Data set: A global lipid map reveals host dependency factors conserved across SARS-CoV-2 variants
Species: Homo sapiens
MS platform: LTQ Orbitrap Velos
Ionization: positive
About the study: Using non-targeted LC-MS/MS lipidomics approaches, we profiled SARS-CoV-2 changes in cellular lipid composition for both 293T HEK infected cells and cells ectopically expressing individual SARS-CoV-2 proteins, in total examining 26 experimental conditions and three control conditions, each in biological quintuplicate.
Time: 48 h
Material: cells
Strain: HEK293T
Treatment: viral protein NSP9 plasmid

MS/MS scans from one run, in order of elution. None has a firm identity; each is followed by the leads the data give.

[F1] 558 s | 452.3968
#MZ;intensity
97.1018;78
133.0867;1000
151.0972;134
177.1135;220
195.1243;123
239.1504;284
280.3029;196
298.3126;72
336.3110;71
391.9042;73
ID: Tentatively CCCCCCCCCCCCCCOCCOCCOCCOCCOCCO or a related isomer (C24H50O6, [M+NH4]+). Class: Organooxygen compounds. Confidence 0.67.
Possible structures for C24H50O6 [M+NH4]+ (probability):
  CCCCCCCCCCCCCCOCCOCCOCCOCCOCCO 0.67
  other 0.33
Peak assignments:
  97.1018 C7H13+
  151.0972 C6H15O4+
  195.1243 C8H19O5+
  239.1504 C10H23O6+

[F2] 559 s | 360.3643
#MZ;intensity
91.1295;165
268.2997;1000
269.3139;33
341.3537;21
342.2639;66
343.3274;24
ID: Composition C25H46N+; not identified further.

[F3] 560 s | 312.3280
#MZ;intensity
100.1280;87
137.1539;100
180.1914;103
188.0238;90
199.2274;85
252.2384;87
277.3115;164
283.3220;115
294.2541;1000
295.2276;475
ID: Ion formula probably C20H42NO+. A better scan would help confirm this. Much of the strong signal is not assigned to this ion.

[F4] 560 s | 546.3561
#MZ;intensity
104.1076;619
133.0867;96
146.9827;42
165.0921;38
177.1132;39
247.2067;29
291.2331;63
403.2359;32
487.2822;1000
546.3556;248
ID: Likely the lipid LPC 18:0 (C26H54NO7P, [M+Na]+). Confidence 0.70.
Peak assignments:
  104.1076 C5H14NO+
  146.9827 C2H5NaO4P+
  291.2331 C19H31O2+
  487.2822 C23H45NaO7P+ (C3H9N lost)
  546.3556 C26H54NNaO7P+ (precursor)

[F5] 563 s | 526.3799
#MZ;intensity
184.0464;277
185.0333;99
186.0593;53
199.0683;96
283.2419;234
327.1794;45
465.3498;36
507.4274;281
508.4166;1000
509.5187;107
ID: Ion formula probably C26H55NO7P+. The selected precursor is its M+2 isotope peak.

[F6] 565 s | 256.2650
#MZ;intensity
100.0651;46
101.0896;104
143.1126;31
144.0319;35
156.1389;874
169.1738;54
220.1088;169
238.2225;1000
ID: Ion formula probably C16H34NO+. Much of the strong signal is not assigned to this ion.

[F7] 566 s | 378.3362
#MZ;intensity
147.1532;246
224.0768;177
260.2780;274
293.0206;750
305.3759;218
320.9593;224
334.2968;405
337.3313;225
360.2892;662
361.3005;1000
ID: Ion formula probably C22H45NNaO2+. Another ion of the same compound would help confirm this. Much of the strong signal is not assigned to this ion.

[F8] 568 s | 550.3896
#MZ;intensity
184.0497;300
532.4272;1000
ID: Ion formula probably C28H57NO7P+. Much of the strong signal is not assigned to this ion.
